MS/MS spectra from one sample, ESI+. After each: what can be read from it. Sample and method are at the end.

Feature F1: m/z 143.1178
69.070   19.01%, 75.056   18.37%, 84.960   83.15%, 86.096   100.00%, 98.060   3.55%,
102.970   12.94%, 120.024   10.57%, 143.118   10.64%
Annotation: Ion formula probably C7H15N2O+. May be an in-source fragment. (p = 0.86). It comes off at 111 s.
Peaks:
  69.070 C5H9+ loss of C2H6N2O
  75.056 C2H7N2O+ loss of C5H8
  86.096 C5H12N+ loss of C2H3NO
  143.118 C7H15N2O+ (precursor)

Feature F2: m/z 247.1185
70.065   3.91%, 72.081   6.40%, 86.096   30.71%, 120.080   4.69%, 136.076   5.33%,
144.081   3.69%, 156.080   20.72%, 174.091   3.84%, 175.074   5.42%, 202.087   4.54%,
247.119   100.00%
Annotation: Ion formula probably C12H15N4O2+. (p = 0.50). It comes off at 88 s.
Peaks:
  70.065 C4H8N+ loss of C8H7N3O2
  72.081 C4H10N+ loss of C8H5N3O2
  120.080 C8H10N+ loss of C4H5N3O2
  136.076 C8H10NO+ loss of C4H5N3O
  144.081 C10H10N+ loss of C2H5N3O2
  156.080 C11H10N+ loss of CH5N3O2
  174.091 C11H12NO+ loss of CH3N3O
  175.074 C9H9N3O+•
  247.119 C12H15N4O2+ (precursor)

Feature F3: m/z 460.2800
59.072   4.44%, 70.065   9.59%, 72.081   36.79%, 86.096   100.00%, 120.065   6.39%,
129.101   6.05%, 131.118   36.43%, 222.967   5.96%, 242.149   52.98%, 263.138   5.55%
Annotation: Ion formula probably C21H44NNaO6P+. The call may need more than this one scan. (p = 0.58). It comes off at 110 s.
Peaks:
  70.065 C4H8N+
  72.081 C4H10N+
  86.096 C5H12N+
  120.065 C4H10NO3+
  263.138 C10H25NaO4P+ loss of C11H19NO2

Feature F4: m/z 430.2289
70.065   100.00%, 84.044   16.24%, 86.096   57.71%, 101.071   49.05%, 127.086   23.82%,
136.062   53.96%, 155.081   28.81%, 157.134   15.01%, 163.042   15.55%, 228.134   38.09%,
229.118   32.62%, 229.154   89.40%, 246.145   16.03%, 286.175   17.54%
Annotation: Ion formula probably C18H32N5O7+. (p = 0.80). It comes off at 102 s.
Peaks:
  70.065 C4H8N+
  84.044 C4H6NO+
  86.096 C5H12N+
  101.071 C4H9N2O+
  127.086 C6H11N2O+
  136.062 C5H6N5+
  155.081 C7H11N2O2+
  157.134 C8H17N2O+
  228.134 C10H18N3O3+
  229.118 C10H17N2O4+
  229.154 C11H21N2O3+
  246.145 C10H20N3O4+ loss of C8H12N2O3
  286.175 C13H24N3O4+ loss of C5H8N2O3

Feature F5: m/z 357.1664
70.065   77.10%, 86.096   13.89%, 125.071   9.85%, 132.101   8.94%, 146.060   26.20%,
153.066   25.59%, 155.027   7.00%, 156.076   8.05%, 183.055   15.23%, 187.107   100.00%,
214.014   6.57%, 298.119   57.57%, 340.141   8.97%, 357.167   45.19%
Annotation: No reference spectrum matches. Ranked ion formulas (unconfirmed): C17H21N6O3+ (92% of fragment height). Top candidate: [M+H]+ of C17H20N6O3. If C17H21N6O3+: main product ions: 340.141 C17H18N5O3+, 298.119 C16H16N3O3+, 187.107 C8H15N2O3+, 183.055 C11H7N2O+, 156.076 C6H10N3O2+, 153.066 C7H9N2O2+, 146.060 C9H8NO+, 132.101 C6H14NO2+, 125.071 C6H9N2O+, 86.096 C5H12N+, 70.065 C4H8N+. It comes off at 98 s.

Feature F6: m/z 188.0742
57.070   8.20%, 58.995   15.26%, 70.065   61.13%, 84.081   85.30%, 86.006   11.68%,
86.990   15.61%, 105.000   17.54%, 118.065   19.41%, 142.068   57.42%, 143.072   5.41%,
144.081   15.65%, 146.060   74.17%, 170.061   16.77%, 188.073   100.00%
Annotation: Likely formula C8H13NO2S ([M+H]+, ion C8H14NO2S+). Class: Carboxylic acids and derivatives. (p = 0.85). It comes off at 95 s.
Peaks:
  57.070 C4H9+ loss of C4H5NO2S
  58.995 C2H3S+ loss of C6H11NO2
  70.065 C4H8N+ loss of C4H6O2S
  84.081 C5H10N+ loss of C3H4O2S
  86.006 C3H4NS+ loss of C5H10O2
  86.990 C3H3OS+ loss of C5H11NO
  105.000 C3H5O2S+ loss of C5H9N
  118.065 C8H8N+ loss of H6O2S
  142.068 C7H12NS+ loss of CH2O2
  188.073 C8H14NO2S+ (precursor)
Structure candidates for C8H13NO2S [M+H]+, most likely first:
  0.14 CCCCC1=NC(C(=O)O)CS1 (in silico)
  0.12 CC(C)CC1=NC(C(=O)O)CS1
  0.09 2-butan-2-yl-4,5-dihydro-1,3-thiazole-4-carboxylic acid, CCC(C)C1=NC(C(=O)O)CS1
  0.65 other

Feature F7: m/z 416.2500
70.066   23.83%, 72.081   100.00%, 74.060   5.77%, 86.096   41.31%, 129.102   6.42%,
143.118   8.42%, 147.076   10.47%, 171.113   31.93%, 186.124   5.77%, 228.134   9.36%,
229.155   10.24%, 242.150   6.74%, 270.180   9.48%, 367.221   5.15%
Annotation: Likely formula C18H33N5O6 ([M+H]+, ion C18H34N5O6+). (p = 0.90). It comes off at 100 s.
Peaks:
  70.066 C4H8N+
  72.081 C4H10N+
  74.060 C3H8NO+
  86.096 C5H12N+
  129.102 C6H13N2O+
  143.118 C7H15N2O+
  147.076 C5H11N2O3+
  171.113 C8H15N2O2+
  186.124 C8H16N3O2+
  228.134 C10H18N3O3+ loss of C8H16N2O3
  229.155 C11H21N2O3+ loss of C7H13N3O3
  242.150 C11H20N3O3+ loss of C7H14N2O3
  270.180 C13H24N3O3+ loss of C5H10N2O3

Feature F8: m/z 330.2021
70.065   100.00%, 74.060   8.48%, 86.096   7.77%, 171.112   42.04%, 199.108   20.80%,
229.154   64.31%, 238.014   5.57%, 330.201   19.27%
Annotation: Likely formula C15H27N3O5 ([M+H]+, ion C15H28N3O5+). Class: Carboxylic acids and derivatives. (p = 0.99). It comes off at 111 s.
Peaks:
  70.065 C4H8N+
  74.060 C3H8NO+
  86.096 C5H12N+
  171.112 C8H15N2O2+ loss of C7H13NO3
  199.108 C9H15N2O3+ loss of C6H13NO2
  229.154 C11H21N2O3+ loss of C4H7NO2
  330.201 C15H28N3O5+ (precursor)
Structure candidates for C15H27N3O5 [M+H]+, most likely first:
  0.27 Thr-Pro-Ile, CCC(C)C(NC(=O)C1CCCN1C(=O)C(N)C(C)O)C(=O)O
  0.15 Thr-Pro-Leu, CC(C)CC(NC(=O)C1CCCN1C(=O)C(N)C(C)O)C(=O)O
  0.58 other

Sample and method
Species: Mus musculus
Acquired on: Q Exactive
Sample metadata: time: necropsy; extract: methanol-water (1:1); latitude and longitude as deposited: 42.06 N, 87.67 W; strain: C57BL/6N; material: stool; method: C18 reverse phase, positive mode, Q Exactive; treatment: MV; sleep: sleep deprivation
Data set: ONR Primary - Stool
